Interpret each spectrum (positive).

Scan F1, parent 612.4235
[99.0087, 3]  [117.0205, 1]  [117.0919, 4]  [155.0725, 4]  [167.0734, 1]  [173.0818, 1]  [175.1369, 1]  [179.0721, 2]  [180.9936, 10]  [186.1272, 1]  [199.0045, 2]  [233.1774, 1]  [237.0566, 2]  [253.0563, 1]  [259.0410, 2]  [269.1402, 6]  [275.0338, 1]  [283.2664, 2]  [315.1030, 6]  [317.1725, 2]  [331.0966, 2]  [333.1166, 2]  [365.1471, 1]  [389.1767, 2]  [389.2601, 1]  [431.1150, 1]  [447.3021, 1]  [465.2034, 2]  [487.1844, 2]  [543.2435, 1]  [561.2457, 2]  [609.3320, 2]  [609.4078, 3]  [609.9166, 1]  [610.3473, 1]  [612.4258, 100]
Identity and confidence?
Low-mass fragments fit 99.0087 C4H3O3+. Ranked ion formulas (unconfirmed): C30H63NO9P+ (score 0.13, explains 79%). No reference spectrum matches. Retention time: 502 s.

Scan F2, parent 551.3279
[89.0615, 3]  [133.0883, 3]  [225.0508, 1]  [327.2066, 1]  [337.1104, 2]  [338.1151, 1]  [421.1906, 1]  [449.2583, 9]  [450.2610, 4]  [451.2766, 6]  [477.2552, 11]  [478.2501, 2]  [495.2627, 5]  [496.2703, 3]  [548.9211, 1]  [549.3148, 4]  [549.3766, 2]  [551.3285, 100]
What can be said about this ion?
Ion C33H44FN2O4+, likely [M+H]+ of C33H43FN2O4; structure open. A better scan would help confirm this. Retention time: 508 s.
Candidates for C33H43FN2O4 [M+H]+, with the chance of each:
  0.27 Cc1nc2c(cc(C3CCC(C)(C)CC3)n2C)c(-c2cc(F)c3c(c2C)CCCO3)c1C(OC(C)(C)C)C(=O)O
  0.73 none of these
Peaks:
  m/z 421.1906 C25H26FN2O3+
  m/z 477.2552 C29H34FN2O3+ (C4H10O lost)
  m/z 495.2627 C29H36FN2O4+ (C4H8 lost)
  m/z 551.3285 C33H44FN2O4+ (precursor)

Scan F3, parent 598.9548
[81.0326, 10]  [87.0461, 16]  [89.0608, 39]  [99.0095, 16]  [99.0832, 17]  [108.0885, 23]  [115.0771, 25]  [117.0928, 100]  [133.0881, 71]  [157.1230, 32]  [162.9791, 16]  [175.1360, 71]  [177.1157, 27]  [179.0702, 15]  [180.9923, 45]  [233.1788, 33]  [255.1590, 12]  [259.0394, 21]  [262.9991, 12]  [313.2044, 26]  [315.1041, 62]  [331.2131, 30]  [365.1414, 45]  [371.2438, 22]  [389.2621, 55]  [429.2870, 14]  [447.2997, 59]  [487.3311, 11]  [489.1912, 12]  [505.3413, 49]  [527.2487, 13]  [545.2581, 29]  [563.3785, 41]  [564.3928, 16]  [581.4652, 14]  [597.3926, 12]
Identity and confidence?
Low-mass fragments fit 117.0928 C6H13O2+, 115.0771 C6H11O2+, 99.0095 C4H3O3+, 89.0608 C4H9O2+, 87.0461 C4H7O2+. Commonly read as 89.0608 (polyethylene glycol unit), though other structures fit. No formula scored well. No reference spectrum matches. Retention time: 505 s.

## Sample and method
Organism or sample type: Homo sapiens
MS platform: maXis
Preparation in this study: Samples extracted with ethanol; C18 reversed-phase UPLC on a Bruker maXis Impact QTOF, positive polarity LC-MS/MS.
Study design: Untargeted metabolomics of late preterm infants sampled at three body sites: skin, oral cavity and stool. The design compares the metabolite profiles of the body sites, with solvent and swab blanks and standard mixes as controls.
Method: C18 RP-UPLC maXis Impact positive mode
Material: oral cavity swab
Clinical group: healthy late preterm infant
